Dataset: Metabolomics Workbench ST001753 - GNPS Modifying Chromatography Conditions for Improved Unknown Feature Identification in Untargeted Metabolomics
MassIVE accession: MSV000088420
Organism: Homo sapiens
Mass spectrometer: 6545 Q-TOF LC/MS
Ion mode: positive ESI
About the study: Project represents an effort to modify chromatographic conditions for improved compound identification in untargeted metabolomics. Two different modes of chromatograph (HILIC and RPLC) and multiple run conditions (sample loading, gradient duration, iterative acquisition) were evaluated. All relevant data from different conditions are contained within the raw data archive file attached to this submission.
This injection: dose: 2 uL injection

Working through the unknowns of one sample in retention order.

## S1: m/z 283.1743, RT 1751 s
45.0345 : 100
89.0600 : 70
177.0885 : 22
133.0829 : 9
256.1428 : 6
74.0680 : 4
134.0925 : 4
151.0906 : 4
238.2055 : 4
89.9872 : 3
Best ion formula, uncertain: C12H27O7+. The call may need more than this one scan.

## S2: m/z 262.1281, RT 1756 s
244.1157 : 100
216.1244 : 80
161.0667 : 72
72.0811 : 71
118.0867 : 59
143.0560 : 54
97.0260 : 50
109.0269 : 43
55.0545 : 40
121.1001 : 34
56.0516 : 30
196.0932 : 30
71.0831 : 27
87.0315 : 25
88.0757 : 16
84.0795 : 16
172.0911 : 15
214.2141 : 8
The ion is C11H20NO6+. This scan alone may not settle the call.

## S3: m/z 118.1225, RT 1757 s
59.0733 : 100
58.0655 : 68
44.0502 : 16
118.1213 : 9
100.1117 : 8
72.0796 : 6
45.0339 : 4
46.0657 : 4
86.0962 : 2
[M+H]+ of C6H15NO, probably N,N-Diethylethanolamine, CCN(CC)CCO. Likely class: Organonitrogen compounds.
Peak formulas, by exact mass: 44.0502 = C2H6N+ loss of C4H10O; 45.0339 = C2H5O+ loss of C4H11N; 58.0655 = C3H8N+ loss of C3H8O; 100.1117 = C6H14N+ loss of H2O; 118.1213 = C6H16NO+ (precursor)
Possible structures for C6H15NO [M+H]+ (probability): 80% N,N-Diethylethanolamine, CCN(CC)CCO; 20% none of these

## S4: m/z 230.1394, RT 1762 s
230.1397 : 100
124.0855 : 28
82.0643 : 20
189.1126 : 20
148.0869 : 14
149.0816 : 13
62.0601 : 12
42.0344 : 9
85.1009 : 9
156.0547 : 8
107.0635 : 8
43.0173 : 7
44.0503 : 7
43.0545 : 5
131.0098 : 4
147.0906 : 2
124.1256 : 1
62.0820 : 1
The ion is C12H16N5+. Likely class: Diazines.
Peak formulas, by exact mass: 42.0344 = C2H4N+; 43.0545 = C3H7+; 44.0503 = C2H6N+; 82.0643 = C5H8N+; 85.1009 = C6H13+; 147.0906 = C9H11N2+ loss of C3H5N3; 148.0869 = C8H10N3+ loss of C4H6N2; 149.0816 = C7H9N4+ loss of C5H7N; 156.0547 = C9H6N3+ loss of C3H10N2; 189.1126 = C10H13N4+ loss of C2H3N; 230.1397 = C12H16N5+ (precursor)

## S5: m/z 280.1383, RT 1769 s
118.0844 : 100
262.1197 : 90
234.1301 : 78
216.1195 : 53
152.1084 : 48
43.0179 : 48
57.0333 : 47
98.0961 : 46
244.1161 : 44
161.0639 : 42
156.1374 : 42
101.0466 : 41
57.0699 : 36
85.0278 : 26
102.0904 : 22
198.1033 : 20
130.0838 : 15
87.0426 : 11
The ion is C11H22NO7+. This scan alone may not settle the call.

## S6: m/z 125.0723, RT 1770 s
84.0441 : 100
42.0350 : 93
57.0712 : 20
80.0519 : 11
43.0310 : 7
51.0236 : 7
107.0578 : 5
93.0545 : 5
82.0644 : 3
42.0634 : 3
Neutral losses: CH3NO to 80.0519. By mass alone: 84.0441 C4H6NO+, 51.0236 C4H3+. Often a marker: 84.0441 (glutamate or glutamine fragment); isomers are possible.

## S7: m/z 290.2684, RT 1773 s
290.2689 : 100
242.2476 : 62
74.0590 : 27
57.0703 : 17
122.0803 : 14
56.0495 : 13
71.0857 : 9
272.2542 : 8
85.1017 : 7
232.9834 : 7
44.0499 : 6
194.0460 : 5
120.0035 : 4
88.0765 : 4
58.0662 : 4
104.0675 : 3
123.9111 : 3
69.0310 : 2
[M+H]+ of C16H35NO3; a weak lead is N,N-bis(2-hydroxyethyl)dodecan-1-amine oxide, CCCCCCCCCCCC[N+]([O-])(CCO)CCO or something close to it. Likely class: Organonitrogen compounds.
Peak formulas, by exact mass: 44.0499 = C2H6N+; 56.0495 = C3H6N+; 57.0703 = C4H9+; 71.0857 = C5H11+; 74.0590 = C3H8NO+; 85.1017 = C6H13+; 88.0765 = C4H10NO+; 122.0803 = C4H12NO3+; 242.2476 = C15H32NO+ loss of CH4O2; 290.2689 = C16H36NO3+ (precursor)
Possible structures for C16H35NO3 [M+H]+ (probability): 30% N,N-bis(2-hydroxyethyl)dodecan-1-amine oxide, CCCCCCCCCCCC[N+]([O-])(CCO)CCO; 70% none of these

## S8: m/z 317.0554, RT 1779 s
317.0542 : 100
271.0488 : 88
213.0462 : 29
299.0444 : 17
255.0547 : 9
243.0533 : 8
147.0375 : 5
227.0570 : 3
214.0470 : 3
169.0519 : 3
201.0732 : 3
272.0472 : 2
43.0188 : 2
Neutral losses: H2O to 299.0444, CH2O2 to 271.0488.

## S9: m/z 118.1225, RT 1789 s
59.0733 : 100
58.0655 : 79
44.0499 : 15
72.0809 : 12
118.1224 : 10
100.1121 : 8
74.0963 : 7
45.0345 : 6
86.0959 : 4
[M+H]+ of C6H15NO, probably N,N-Diethylethanolamine, CCN(CC)CCO. Likely class: Organonitrogen compounds.
Peak formulas, by exact mass: 44.0499 = C2H6N+ loss of C4H10O; 58.0655 = C3H8N+ loss of C3H8O; 72.0809 = C4H10N+ loss of C2H6O; 74.0963 = C4H12N+ loss of C2H4O; 100.1121 = C6H14N+ loss of H2O; 118.1224 = C6H16NO+ (precursor)
Possible structures for C6H15NO [M+H]+ (probability): 80% N,N-Diethylethanolamine, CCN(CC)CCO; 20% none of these

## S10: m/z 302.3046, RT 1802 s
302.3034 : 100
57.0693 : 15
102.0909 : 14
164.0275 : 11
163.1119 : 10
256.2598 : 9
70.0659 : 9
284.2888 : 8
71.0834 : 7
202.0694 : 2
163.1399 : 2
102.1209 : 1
C18H40NO2+; most likely C18H39NO2 as [M+H]+. No structure assigned.

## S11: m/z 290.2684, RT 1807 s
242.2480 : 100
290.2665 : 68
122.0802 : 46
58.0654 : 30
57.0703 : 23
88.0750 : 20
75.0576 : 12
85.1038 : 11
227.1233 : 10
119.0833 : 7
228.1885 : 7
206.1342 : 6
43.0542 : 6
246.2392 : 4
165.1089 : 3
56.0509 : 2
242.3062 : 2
[M+H]+ of C16H35NO3; a weak lead is N,N-bis(2-hydroxyethyl)dodecan-1-amine oxide, CCCCCCCCCCCC[N+]([O-])(CCO)CCO or something close to it. Likely class: Organonitrogen compounds.
Peak formulas, by exact mass: 43.0542 = C3H7+; 57.0703 = C4H9+; 58.0654 = C3H8N+; 88.0750 = C4H10NO+; 122.0802 = C4H12NO3+; 242.2480 = C15H32NO+ loss of CH4O2; 290.2665 = C16H36NO3+ (precursor)
Possible structures for C16H35NO3 [M+H]+ (probability): 65% N,N-bis(2-hydroxyethyl)dodecan-1-amine oxide, CCCCCCCCCCCC[N+]([O-])(CCO)CCO; 35% none of these

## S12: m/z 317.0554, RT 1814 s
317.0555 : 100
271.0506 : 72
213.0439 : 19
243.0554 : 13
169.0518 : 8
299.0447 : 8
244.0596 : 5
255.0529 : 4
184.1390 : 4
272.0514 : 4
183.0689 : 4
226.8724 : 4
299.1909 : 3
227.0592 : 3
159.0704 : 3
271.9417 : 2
Neutral losses: H2O to 299.0447, CH2O2 to 271.0506, C2H2O3 to 243.0554. Formula candidates: C15H10FN2O5+ 0.68. Top candidate: [M+H]+ of C15H9FN2O5. If C15H10FN2O5+: peaks explained: 299.0447 C15H8FN2O4+, 271.0506 C14H8FN2O3+, 243.0554 C13H8FN2O2+.

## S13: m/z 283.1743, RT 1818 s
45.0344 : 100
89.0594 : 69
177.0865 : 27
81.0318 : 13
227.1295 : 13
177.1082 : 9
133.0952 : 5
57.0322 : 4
The ion is C12H27O7+. This scan alone may not settle the call.

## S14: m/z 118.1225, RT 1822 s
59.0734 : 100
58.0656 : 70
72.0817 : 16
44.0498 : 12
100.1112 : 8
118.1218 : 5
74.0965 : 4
[M+H]+ of C6H15NO, probably N,N-Diethylethanolamine, CCN(CC)CCO. Likely class: Organonitrogen compounds.
Peak formulas, by exact mass: 44.0498 = C2H6N+ loss of C4H10O; 58.0656 = C3H8N+ loss of C3H8O; 100.1112 = C6H14N+ loss of H2O; 118.1218 = C6H16NO+ (precursor)
Possible structures for C6H15NO [M+H]+ (probability): 80% N,N-Diethylethanolamine, CCN(CC)CCO; 20% none of these

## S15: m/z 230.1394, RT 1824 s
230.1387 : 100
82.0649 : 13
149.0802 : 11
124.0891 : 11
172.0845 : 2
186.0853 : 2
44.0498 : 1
The ion is C12H16N5+. This scan alone may not settle the call.

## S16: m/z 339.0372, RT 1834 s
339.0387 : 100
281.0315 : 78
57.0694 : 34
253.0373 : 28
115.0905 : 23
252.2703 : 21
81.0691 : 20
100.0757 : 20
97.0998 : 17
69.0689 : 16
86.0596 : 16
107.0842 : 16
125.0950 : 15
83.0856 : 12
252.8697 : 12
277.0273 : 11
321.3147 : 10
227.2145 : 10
Neutral losses: C3H2O3 to 253.0373. By mass alone: 100.0757 C5H10NO+, 86.0596 C4H8NO+, 83.0856 C6H11+, 81.0691 C6H9+, 69.0689 C5H9+, 57.0694 C4H9+.

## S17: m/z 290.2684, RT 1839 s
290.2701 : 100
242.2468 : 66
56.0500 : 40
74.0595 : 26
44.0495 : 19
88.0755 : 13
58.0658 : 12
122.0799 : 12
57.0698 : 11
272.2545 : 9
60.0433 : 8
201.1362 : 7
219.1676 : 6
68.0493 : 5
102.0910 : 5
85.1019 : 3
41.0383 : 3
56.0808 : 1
[M+H]+ of C16H35NO3; a weak lead is N,N-bis(2-hydroxyethyl)dodecan-1-amine oxide, CCCCCCCCCCCC[N+]([O-])(CCO)CCO or something close to it. Likely class: Organonitrogen compounds.
Peak formulas, by exact mass: 44.0495 = C2H6N+; 56.0500 = C3H6N+; 57.0698 = C4H9+; 58.0658 = C3H8N+; 60.0433 = C2H6NO+; 68.0493 = C4H6N+; 74.0595 = C3H8NO+; 85.1019 = C6H13+; 88.0755 = C4H10NO+; 102.0910 = C5H12NO+; 122.0799 = C4H12NO3+; 242.2468 = C15H32NO+ loss of CH4O2; 290.2701 = C16H36NO3+ (precursor)
Possible structures for C16H35NO3 [M+H]+ (probability): 29% N,N-bis(2-hydroxyethyl)dodecan-1-amine oxide, CCCCCCCCCCCC[N+]([O-])(CCO)CCO; 71% none of these

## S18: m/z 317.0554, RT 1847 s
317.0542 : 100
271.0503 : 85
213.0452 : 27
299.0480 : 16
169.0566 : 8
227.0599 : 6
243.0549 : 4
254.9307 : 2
Neutral losses: CH2O2 to 271.0503. Formula candidates: C10H13N4O6S+ 0.13.

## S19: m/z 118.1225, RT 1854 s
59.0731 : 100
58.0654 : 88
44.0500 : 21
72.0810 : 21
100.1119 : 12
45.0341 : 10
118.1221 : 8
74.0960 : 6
[M+H]+ of C6H15NO, probably N,N-Diethylethanolamine, CCN(CC)CCO. Likely class: Organonitrogen compounds.
Peak formulas, by exact mass: 44.0500 = C2H6N+ loss of C4H10O; 45.0341 = C2H5O+ loss of C4H11N; 58.0654 = C3H8N+ loss of C3H8O; 72.0810 = C4H10N+ loss of C2H6O; 74.0960 = C4H12N+ loss of C2H4O; 100.1119 = C6H14N+ loss of H2O; 118.1221 = C6H16NO+ (precursor)
Possible structures for C6H15NO [M+H]+ (probability): 80% N,N-Diethylethanolamine, CCN(CC)CCO; 20% none of these

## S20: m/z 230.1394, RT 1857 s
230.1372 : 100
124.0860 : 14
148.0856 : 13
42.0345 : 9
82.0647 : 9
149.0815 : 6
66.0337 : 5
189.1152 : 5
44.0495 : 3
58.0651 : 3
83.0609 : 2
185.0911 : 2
Formula candidates: C12H16N5+ 0.87. If C12H16N5+: fragments: 149.0815 C7H9N4+, 148.0856 C8H10N3+, 124.0860 C6H10N3+, 83.0609 C4H7N2+, 82.0647 C5H8N+, 66.0337 C4H4N+, 58.0651 C3H8N+, 44.0495 C2H6N+, 42.0345 C2H4N+.

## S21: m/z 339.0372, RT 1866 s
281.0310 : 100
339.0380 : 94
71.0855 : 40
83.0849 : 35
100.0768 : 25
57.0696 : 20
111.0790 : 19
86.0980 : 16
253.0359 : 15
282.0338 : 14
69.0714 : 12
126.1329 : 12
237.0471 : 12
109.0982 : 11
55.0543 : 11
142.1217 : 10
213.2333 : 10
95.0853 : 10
Neutral losses: C3H2O3 to 253.0359. By mass alone: 95.0853 C7H11+, 83.0849 C6H11+, 71.0855 C5H11+, 57.0696 C4H9+, 55.0543 C4H7+.

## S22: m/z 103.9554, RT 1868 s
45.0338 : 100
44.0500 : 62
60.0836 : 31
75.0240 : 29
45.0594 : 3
No annotation.

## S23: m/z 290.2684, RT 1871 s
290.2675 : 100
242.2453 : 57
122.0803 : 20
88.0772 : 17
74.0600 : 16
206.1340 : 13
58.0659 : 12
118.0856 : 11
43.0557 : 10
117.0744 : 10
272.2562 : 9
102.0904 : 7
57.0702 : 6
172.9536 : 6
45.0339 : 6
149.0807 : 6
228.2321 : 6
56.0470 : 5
The ion is C16H36NO3+. This scan alone may not settle the call.

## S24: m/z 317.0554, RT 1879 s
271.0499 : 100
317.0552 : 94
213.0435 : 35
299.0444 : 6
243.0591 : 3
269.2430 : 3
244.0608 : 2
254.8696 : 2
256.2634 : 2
Neutral losses: CH2O2 to 271.0499. Formula candidates: C10H13N4O6S+ 0.19.

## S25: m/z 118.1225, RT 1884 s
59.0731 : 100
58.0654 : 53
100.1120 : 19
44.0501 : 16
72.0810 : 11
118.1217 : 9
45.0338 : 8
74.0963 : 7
[M+H]+ of C6H15NO, probably N,N-Diethylethanolamine, CCN(CC)CCO. Likely class: Organonitrogen compounds.
Peak formulas, by exact mass: 44.0501 = C2H6N+ loss of C4H10O; 45.0338 = C2H5O+ loss of C4H11N; 58.0654 = C3H8N+ loss of C3H8O; 72.0810 = C4H10N+ loss of C2H6O; 74.0963 = C4H12N+ loss of C2H4O; 100.1120 = C6H14N+ loss of H2O; 118.1217 = C6H16NO+ (precursor)
Possible structures for C6H15NO [M+H]+ (probability): 80% N,N-Diethylethanolamine, CCN(CC)CCO; 20% none of these
